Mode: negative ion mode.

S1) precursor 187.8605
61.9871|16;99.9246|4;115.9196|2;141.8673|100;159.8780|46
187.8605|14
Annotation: Likely inorganic or metal-containing ion. Estimated probability 0.80. Observed at 4.5 min. CE 30.

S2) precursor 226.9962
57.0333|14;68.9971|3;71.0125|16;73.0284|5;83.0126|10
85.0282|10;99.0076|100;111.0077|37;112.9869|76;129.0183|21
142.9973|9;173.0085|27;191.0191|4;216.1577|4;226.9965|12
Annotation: C6H8ClO7-; most likely C6H9ClO7 as [M-H]-. No structure assigned. Estimated probability 0.81. Observed at 4.5 min. CE 30.
Candidates, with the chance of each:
O=C1OC(C(O)CO)C2(O)OC12O as [M+Cl]- (8%)
5-[(1S)-1,2-dihydroxyethyl]-4-hydroperoxyoxolane-2,3-dione, O=C1OC(C(O)CO)C(OO)C1=O as [M+Cl]- (7%)
5-[(1S)-1,2-dihydroxyethyl]-3,3-dihydroxyoxolane-2,4-dione, O=C1OC(C(O)CO)C(=O)C1(O)O as [M+Cl]- (6%)
O=C(O)C(O)C(O)C(Cl)C(O)C(=O)O as [M-H]- (in silico) (4%)
not listed (75%)
Annotated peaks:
57.0333 C3H5O- (loss of C3H3ClO6)
71.0125 C3H3O2- (loss of C3H5ClO5)
73.0284 C3H5O2- (loss of C3H3ClO5)
83.0126 C4H3O2- (loss of C2H5ClO5)
85.0282 C4H5O2- (loss of C2H3ClO5)
99.0076 C4H3O3- (loss of C2H5ClO4)
111.0077 C5H3O3- (loss of CH5ClO4)
112.9869 C4HO4- (loss of C2H7ClO3)
129.0183 C5H5O4- (loss of CH3ClO3)
142.9973 C5H3O5- (loss of CH5ClO2)
173.0085 C6H5O6- (loss of H3ClO)
226.9965 precursor

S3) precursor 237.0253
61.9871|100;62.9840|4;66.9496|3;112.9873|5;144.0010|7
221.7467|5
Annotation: Likely inorganic or metal-containing ion. Estimated probability 0.80. Observed at 4.6 min. CE 30.

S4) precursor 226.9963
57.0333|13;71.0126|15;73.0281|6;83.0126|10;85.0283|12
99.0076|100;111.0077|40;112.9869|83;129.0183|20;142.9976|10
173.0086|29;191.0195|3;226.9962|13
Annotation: C6H8ClO7-; most likely C6H9ClO7 as [M-H]-. No structure assigned. Estimated probability 0.81. Observed at 4.4 min. CE 30.
Candidates, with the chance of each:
O=C1OC(C(O)CO)C2(O)OC12O as [M+Cl]- (8%)
5-[(1S)-1,2-dihydroxyethyl]-4-hydroperoxyoxolane-2,3-dione, O=C1OC(C(O)CO)C(OO)C1=O as [M+Cl]- (7%)
5-[(1S)-1,2-dihydroxyethyl]-3,3-dihydroxyoxolane-2,4-dione, O=C1OC(C(O)CO)C(=O)C1(O)O as [M+Cl]- (6%)
O=C(O)C(O)C(O)C(Cl)C(O)C(=O)O as [M-H]- (in silico) (4%)
not listed (75%)
Annotated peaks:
57.0333 C3H5O- (loss of C3H3ClO6)
71.0126 C3H3O2- (loss of C3H5ClO5)
73.0281 C3H5O2- (loss of C3H3ClO5)
83.0126 C4H3O2- (loss of C2H5ClO5)
85.0283 C4H5O2- (loss of C2H3ClO5)
99.0076 C4H3O3- (loss of C2H5ClO4)
111.0077 C5H3O3- (loss of CH5ClO4)
112.9869 C4HO4- (loss of C2H7ClO3)
129.0183 C5H5O4- (loss of CH3ClO3)
142.9976 C5H3O5- (loss of CH5ClO2)
173.0086 C6H5O6- (loss of H3ClO)
226.9962 precursor

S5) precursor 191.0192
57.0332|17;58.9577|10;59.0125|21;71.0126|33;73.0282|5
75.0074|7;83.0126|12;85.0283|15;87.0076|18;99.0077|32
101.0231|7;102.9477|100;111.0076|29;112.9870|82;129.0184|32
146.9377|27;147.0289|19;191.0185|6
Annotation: Ion formula C6H7O7-; adduct and structure open. Estimated probability 1.00. Observed at 4.5 min. CE 30.
Annotated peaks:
57.0332 C3H5O- (loss of C3H2O6)
59.0125 C2H3O2- (loss of C4H4O5)
71.0126 C3H3O2- (loss of C3H4O5)
73.0282 C3H5O2- (loss of C3H2O5)
75.0074 C2H3O3- (loss of C4H4O4)
83.0126 C4H3O2- (loss of C2H4O5)
85.0283 C4H5O2- (loss of C2H2O5)
87.0076 C3H3O3- (loss of C3H4O4)
99.0077 C4H3O3- (loss of C2H4O4)
101.0231 C4H5O3- (loss of C2H2O4)
111.0076 C5H3O3- (loss of CH4O4)
112.9870 C4HO4- (loss of C2H6O3)
129.0184 C5H5O4- (loss of CH2O3)
147.0289 C5H7O5- (loss of CO2)
191.0185 precursor

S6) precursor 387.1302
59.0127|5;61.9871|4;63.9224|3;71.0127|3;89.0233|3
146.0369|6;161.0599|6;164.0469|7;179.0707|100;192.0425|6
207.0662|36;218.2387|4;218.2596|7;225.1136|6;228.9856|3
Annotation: C17H23O10-; most likely C17H24O10 as [M-H]-. No structure assigned. Estimated probability 0.86. Observed at 4.5 min. CE 30.
Annotated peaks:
59.0127 C2H3O2-
161.0599 C10H9O2-
179.0707 C10H11O3-

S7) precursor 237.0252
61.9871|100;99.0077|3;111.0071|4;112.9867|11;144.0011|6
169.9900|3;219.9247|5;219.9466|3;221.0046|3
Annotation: Likely inorganic or metal-containing ion. Estimated probability 0.80. Observed at 4.5 min. CE 30.

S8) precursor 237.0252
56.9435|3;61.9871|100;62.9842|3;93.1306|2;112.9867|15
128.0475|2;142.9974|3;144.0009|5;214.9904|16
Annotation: Likely inorganic or metal-containing ion. Estimated probability 0.80. Observed at 4.4 min. CE 30.

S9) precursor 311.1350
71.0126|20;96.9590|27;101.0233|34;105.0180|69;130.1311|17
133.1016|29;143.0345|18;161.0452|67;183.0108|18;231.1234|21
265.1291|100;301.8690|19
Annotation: Ion formula C12H23O9-; adduct and structure open. Estimated probability 0.97. Observed at 4.5 min. CE 30.
Annotated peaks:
71.0126 C3H3O2-
101.0233 C4H5O3-
105.0180 C3H5O4-
133.1016 C10H13- (loss of C2H10O9)
143.0345 C6H7O4- (loss of C6H16O5)
161.0452 C6H9O5- (loss of C6H14O4)
231.1234 C11H19O5- (loss of CH4O4)

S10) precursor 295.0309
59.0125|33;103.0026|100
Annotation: Tentative composition C9H11O11-. Estimated probability 0.73. Observed at 4.4 min. CE 30.
Annotated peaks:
59.0125 C2H3O2-
103.0026 C3H3O4- (loss of C6H8O7)

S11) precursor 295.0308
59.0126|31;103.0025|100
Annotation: Tentative composition C9H11O11-. This scan alone may not settle the call. Estimated probability 0.88. Observed at 4.5 min. CE 30.
Candidates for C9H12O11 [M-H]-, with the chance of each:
O=C1OC(O)(CO)C(=O)OC(O)(CO)C(=O)OC1CO (10%)
O=COC1OC(OC(C(=O)O)C(=O)O)C(O)C(O)C1O (5%)
not listed (85%)
Annotated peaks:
59.0126 C2H3O2-
103.0025 C3H3O4- (loss of C6H8O7)

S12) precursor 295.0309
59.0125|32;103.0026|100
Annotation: Tentative composition C9H11O11-. This scan alone may not settle the call. Estimated probability 0.83. Observed at 4.5 min. CE 30.
Candidates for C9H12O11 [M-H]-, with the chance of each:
O=COC1OC(OC(C(=O)O)C(=O)O)C(O)C(O)C1O (17%)
O=C1OC(O)(CO)C(=O)OC(O)(CO)C(=O)OC1CO (7%)
not listed (76%)
Annotated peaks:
59.0125 C2H3O2-
103.0026 C3H3O4- (loss of C6H8O7)

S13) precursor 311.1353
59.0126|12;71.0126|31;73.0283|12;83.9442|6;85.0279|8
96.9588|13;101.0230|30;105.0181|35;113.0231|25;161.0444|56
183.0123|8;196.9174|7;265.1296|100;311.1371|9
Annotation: Ion formula C12H23O9-; adduct and structure open. Estimated probability 0.97. Observed at 4.6 min. CE 30.
Annotated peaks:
59.0126 C2H3O2-
71.0126 C3H3O2-
73.0283 C3H5O2-
85.0279 C4H5O2-
101.0230 C4H5O3-
105.0181 C3H5O4-
113.0231 C5H5O3- (loss of C7H18O6)
161.0444 C6H9O5- (loss of C6H14O4)
183.0123 C4H7O8- (loss of C8H16O)

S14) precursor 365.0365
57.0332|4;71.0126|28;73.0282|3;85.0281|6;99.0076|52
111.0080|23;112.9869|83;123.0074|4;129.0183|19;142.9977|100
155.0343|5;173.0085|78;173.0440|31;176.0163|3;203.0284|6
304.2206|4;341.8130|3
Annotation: Tentative composition C12H13O13-. Another ion of the same compound would help confirm this. Estimated probability 0.89. Observed at 4.4 min. CE 30.
Annotated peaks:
57.0332 C3H5O-
71.0126 C3H3O2-
85.0281 C4H5O2-
99.0076 C4H3O3-
111.0080 C5H3O3-
112.9869 C4HO4-
129.0183 C5H5O4-
142.9977 C5H3O5-
155.0343 C7H7O4-
173.0085 C6H5O6- (loss of C6H8O7)
173.0440 C7H9O5- (loss of C5H4O8)

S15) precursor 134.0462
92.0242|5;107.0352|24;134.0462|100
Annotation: C5H4N5-; most likely C5H5N5 as [M-H]-. No structure assigned. This scan alone may not settle the call. Estimated probability 0.90. Observed at 4.5 min. CE 30.
Candidates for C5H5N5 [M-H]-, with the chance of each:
Adenine, Nc1nc[nH]c2ncnc1-2 (29%)
1H-Pyrazolo[3,4-d]pyrimidin-4-amine, Nc1ncnc2[nH]ncc12 (6%)
not listed (65%)
Annotated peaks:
92.0242 C4H2N3- (loss of CH2N2)
107.0352 C4H3N4- (loss of HCN)
134.0462 precursor

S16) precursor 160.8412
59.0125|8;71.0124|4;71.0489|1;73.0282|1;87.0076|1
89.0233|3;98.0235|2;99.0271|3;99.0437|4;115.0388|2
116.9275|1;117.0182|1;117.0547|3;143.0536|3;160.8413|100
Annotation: Formula: undetermined. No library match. Observed at 4.5 min. CE 30.

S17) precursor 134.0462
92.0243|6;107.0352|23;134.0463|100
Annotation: C5H4N5-; most likely C5H5N5 as [M-H]-. No structure assigned. This scan alone may not settle the call. Estimated probability 0.92. Observed at 4.4 min. CE 30.
Candidates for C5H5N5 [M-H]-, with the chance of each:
Adenine, Nc1nc[nH]c2ncnc1-2 (26%)
1H-Pyrazolo[3,4-d]pyrimidin-4-amine, Nc1ncnc2[nH]ncc12 (6%)
not listed (68%)
Annotated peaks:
92.0243 C4H2N3- (loss of CH2N2)
107.0352 C4H3N4- (loss of HCN)
134.0463 precursor

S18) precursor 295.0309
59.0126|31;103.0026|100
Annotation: Tentative composition C9H11O11-. Estimated probability 0.73. Observed at 4.4 min. CE 30.
Annotated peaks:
59.0126 C2H3O2-
103.0026 C3H3O4- (loss of C6H8O7)

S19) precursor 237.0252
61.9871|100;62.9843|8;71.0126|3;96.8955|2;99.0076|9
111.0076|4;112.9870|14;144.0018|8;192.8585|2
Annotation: Likely inorganic or metal-containing ion. Estimated probability 0.80. Observed at 4.4 min. CE 30.

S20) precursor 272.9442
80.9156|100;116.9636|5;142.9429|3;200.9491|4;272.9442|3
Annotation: Likely inorganic or metal-containing ion. Estimated probability 0.80. Observed at 4.4 min. CE 30.

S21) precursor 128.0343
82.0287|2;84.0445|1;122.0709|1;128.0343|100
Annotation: Tentative composition C5H6NO3-. This scan alone may not settle the call. Estimated probability 0.89. Observed at 4.6 min. CE 30.
Annotated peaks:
82.0287 C4H4NO- (loss of CH2O2)
84.0445 C4H6NO- (loss of CO2)
128.0343 precursor

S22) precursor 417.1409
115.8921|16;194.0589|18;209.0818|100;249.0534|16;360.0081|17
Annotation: Ion formula C18H25O11-; adduct and structure open. This scan alone may not settle the call. Observed at 4.4 min. CE 30.

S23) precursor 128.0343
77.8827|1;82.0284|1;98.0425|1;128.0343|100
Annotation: Ion formula C5H6NO3-; adduct and structure open. This scan alone may not settle the call. Estimated probability 0.90. Observed at 4.4 min. CE 30.
Annotated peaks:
82.0284 C4H4NO- (loss of CH2O2)
128.0343 precursor

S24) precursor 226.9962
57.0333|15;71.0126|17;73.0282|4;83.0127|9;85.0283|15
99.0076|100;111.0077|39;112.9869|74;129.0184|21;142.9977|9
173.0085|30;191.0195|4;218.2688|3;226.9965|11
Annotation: C6H8ClO7-; most likely C6H9ClO7 as [M-H]-. No structure assigned. Estimated probability 0.81. Observed at 4.5 min. CE 30.
Candidates, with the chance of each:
O=C1OC(C(O)CO)C2(O)OC12O as [M+Cl]- (8%)
5-[(1S)-1,2-dihydroxyethyl]-4-hydroperoxyoxolane-2,3-dione, O=C1OC(C(O)CO)C(OO)C1=O as [M+Cl]- (7%)
5-[(1S)-1,2-dihydroxyethyl]-3,3-dihydroxyoxolane-2,4-dione, O=C1OC(C(O)CO)C(=O)C1(O)O as [M+Cl]- (6%)
O=C(O)C(O)C(O)C(Cl)C(O)C(=O)O as [M-H]- (in silico) (4%)
not listed (75%)
Annotated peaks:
57.0333 C3H5O- (loss of C3H3ClO6)
71.0126 C3H3O2- (loss of C3H5ClO5)
83.0127 C4H3O2- (loss of C2H5ClO5)
85.0283 C4H5O2- (loss of C2H3ClO5)
99.0076 C4H3O3- (loss of C2H5ClO4)
111.0077 C5H3O3- (loss of CH5ClO4)
112.9869 C4HO4- (loss of C2H7ClO3)
129.0184 C5H5O4- (loss of CH3ClO3)
142.9977 C5H3O5- (loss of CH5ClO2)
173.0085 C6H5O6- (loss of H3ClO)
226.9965 precursor

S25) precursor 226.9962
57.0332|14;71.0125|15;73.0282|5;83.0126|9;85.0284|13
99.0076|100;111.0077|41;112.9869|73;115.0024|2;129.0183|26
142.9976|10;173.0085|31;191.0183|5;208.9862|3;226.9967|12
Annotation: C6H8ClO7-; most likely C6H9ClO7 as [M-H]-. No structure assigned. Estimated probability 0.81. Observed at 4.6 min. CE 30.
Candidates, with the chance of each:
O=C1OC(C(O)CO)C2(O)OC12O as [M+Cl]- (8%)
5-[(1S)-1,2-dihydroxyethyl]-4-hydroperoxyoxolane-2,3-dione, O=C1OC(C(O)CO)C(OO)C1=O as [M+Cl]- (7%)
5-[(1S)-1,2-dihydroxyethyl]-3,3-dihydroxyoxolane-2,4-dione, O=C1OC(C(O)CO)C(=O)C1(O)O as [M+Cl]- (6%)
O=C(O)C(O)C(O)C(Cl)C(O)C(=O)O as [M-H]- (in silico) (4%)
not listed (75%)
Annotated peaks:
57.0332 C3H5O- (loss of C3H3ClO6)
71.0125 C3H3O2- (loss of C3H5ClO5)
73.0282 C3H5O2- (loss of C3H3ClO5)
83.0126 C4H3O2- (loss of C2H5ClO5)
85.0284 C4H5O2- (loss of C2H3ClO5)
99.0076 C4H3O3- (loss of C2H5ClO4)
111.0077 C5H3O3- (loss of CH5ClO4)
112.9869 C4HO4- (loss of C2H7ClO3)
129.0183 C5H5O4- (loss of CH3ClO3)
142.9976 C5H3O5- (loss of CH5ClO2)
173.0085 C6H5O6- (loss of H3ClO)
191.0183 C6H7O7- (loss of HCl)
226.9967 precursor

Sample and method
Organism: Arabidopsis thaliana
Acquired on: Thermo Q Exactive HF hybrid Orbitrap
Sample: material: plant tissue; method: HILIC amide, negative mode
Study: Arabidopsis Nit1 knockout metabolomics
